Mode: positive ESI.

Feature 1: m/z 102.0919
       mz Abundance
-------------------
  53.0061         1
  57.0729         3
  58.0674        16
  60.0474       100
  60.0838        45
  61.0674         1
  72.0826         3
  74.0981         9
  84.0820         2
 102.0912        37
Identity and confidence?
Tentative composition C5H12NO+. Elutes at 714 s.

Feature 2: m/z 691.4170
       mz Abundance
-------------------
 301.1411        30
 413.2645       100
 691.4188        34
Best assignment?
Tentative composition C40H60NaO8+. A better scan would help confirm this. Estimated probability 0.87. Elutes at 692 s.
Annotated peaks: 691.4188 = C40H60NaO8+ precursor; 413.2645 = C24H38NaO4+; 301.1411 = C16H22NaO4+

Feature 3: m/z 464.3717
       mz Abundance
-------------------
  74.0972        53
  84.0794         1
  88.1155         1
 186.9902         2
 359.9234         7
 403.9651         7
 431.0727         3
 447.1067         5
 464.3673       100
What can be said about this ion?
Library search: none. Tentative formulas, best first: C28H50NO4+ 0.22. Small ions: 74.0972 C4H12N+. Elutes at 681 s.

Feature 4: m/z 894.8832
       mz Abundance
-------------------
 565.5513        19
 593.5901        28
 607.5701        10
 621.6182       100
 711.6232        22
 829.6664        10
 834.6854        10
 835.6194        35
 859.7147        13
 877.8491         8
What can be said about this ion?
Tentative composition C57H116NO5+. Elutes at 702 s.
Annotated peaks: 621.6182 = C41H81O3+; 593.5901 = C39H77O3+

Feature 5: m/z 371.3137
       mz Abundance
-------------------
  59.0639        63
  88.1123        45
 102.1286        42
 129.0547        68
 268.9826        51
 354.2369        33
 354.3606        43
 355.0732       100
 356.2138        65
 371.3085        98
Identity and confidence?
Tentative composition C22H43O4+. A better scan would help confirm this. Elutes at 687 s.

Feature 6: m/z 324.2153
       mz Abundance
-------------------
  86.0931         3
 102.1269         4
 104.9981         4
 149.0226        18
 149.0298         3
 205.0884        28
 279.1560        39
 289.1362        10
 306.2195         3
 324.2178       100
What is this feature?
Tentative composition C18H30NO4+. A better scan would help confirm this. Elutes at 676 s.

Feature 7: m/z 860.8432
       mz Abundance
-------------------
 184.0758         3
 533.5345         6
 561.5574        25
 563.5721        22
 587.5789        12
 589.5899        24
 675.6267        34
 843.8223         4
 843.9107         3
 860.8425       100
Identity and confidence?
Tentative composition C56H110NO4+. Estimated probability 0.52. Elutes at 684 s.
Annotated peaks: 860.8425 = C56H110NO4+ precursor; 843.8223 = C56H107O4+; 675.6267 = C44H83O4+; 589.5899 = C40H77O2+; 587.5789 = C40H75O2+; 561.5574 = C38H73O2+

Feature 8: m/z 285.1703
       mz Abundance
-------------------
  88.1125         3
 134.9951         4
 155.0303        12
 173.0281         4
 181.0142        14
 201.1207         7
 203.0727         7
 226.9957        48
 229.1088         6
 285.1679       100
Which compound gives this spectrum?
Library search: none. No confident formula. Neutral losses: C4H8 to 229.1088. Small ions: 88.1125 C5H14N+. Elutes at 686 s.

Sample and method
Run type: pooled QC
Data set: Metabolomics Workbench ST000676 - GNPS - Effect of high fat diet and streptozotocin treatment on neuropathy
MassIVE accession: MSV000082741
